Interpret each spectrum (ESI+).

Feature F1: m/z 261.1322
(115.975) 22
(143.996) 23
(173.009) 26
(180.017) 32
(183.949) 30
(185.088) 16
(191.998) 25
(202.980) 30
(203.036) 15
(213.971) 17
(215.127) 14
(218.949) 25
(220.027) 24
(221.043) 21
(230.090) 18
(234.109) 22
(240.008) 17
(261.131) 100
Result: Mass differences fit CH5N to 230.090, CH2O2 to 215.127. Observed at 2.2 min.

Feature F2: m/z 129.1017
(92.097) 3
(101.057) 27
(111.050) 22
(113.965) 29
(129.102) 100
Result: Tentative composition C6H13N2O+. A better scan would help confirm this. Observed at 6.6 min.

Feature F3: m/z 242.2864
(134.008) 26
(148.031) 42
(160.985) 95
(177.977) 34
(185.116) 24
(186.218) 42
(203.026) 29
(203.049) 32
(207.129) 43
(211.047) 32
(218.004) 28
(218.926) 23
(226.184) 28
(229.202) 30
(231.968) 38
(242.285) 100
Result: Tentative composition C16H36N+. A better scan would help confirm this. Some main peaks are unassigned, so the spectrum may be mixed. Observed at 4.3 min.

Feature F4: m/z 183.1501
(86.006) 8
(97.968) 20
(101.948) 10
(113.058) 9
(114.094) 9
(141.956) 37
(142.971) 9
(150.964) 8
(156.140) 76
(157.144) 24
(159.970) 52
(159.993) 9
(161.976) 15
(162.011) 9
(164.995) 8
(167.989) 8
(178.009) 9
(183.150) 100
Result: Composition C10H19N2O+; not identified further. A better scan would help confirm this. Observed at 3.3 min.

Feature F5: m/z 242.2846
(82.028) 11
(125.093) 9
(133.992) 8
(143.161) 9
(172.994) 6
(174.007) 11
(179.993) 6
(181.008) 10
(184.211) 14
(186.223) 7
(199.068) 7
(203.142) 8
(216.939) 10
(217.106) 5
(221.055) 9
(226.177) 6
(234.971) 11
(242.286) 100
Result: Tentative composition C16H36N+. Observed at 4.3 min.

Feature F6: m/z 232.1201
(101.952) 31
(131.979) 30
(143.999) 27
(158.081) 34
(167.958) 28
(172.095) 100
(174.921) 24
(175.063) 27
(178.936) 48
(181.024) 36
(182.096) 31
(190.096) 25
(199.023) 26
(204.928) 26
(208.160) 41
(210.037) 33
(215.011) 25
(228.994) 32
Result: Tentative composition C10H18NO5+. A better scan would help confirm this. Some main peaks are unassigned, so the spectrum may be mixed. Observed at 2.4 min.

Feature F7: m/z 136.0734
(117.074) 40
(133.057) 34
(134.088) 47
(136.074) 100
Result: Tentative composition C6H11NNaO+. This ion alone may not settle the call. Some main peaks are unassigned, so the spectrum may be mixed. Observed at 3.7 min.

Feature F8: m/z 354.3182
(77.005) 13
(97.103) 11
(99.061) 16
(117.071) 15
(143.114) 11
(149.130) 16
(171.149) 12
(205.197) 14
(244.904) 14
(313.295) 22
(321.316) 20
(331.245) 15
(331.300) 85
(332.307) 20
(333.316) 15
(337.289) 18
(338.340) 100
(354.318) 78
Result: Unknown. Observed at 7.3 min.

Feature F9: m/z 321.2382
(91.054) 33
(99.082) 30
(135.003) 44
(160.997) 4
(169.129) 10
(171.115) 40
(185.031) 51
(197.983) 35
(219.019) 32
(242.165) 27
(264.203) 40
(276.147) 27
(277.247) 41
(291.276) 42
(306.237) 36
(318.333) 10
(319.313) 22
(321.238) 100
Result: Mass differences fit CO2 to 277.247. Observed at 6.8 min.

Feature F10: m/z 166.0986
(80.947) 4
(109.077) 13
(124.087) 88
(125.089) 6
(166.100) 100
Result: Formula candidates: C8H12N3O+ (score 0.18, explains 67%). Mass differences fit C2H2O to 124.087. Observed at 8.1 min.

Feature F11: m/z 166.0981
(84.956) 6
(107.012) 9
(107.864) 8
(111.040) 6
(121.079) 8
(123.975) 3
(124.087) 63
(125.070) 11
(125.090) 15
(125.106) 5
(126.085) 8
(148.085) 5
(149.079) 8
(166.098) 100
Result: Composition C8H12N3O+; not identified further. A better scan would help confirm this. Observed at 8.2 min.

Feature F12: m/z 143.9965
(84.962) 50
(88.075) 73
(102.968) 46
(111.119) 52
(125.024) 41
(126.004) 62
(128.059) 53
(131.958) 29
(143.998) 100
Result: Likely inorganic or metal-containing ion. A better scan would help confirm this. Confidence 0.69. Observed at 5.4 min.

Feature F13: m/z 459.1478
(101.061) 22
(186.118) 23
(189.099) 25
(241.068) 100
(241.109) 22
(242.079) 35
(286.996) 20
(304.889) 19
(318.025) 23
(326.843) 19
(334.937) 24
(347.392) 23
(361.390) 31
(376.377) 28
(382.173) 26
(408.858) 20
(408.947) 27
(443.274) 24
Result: Tentative composition C18H28NaO12+. This ion alone may not settle the call. Some main peaks are unassigned, so the spectrum may be mixed. Observed at 3.0 min.

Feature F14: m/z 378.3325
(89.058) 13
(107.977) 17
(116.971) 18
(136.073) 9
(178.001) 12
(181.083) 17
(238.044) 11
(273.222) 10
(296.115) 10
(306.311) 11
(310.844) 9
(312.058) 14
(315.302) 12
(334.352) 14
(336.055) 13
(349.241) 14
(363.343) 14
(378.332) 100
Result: Tentative composition C22H45NNaO2+. This ion alone may not settle the call. Observed at 7.3 min.

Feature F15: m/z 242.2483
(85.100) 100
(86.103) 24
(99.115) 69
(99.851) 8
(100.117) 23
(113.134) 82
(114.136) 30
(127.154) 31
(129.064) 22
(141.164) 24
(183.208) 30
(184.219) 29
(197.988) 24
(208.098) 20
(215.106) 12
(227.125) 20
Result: Tentative composition C15H32NO+. Some main peaks are unassigned, so the spectrum may be mixed. Observed at 6.9 min.

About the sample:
Instrument: maXis
Sample: method: C18 reversed-phase, positive mode, maXis; run type: blank
Project: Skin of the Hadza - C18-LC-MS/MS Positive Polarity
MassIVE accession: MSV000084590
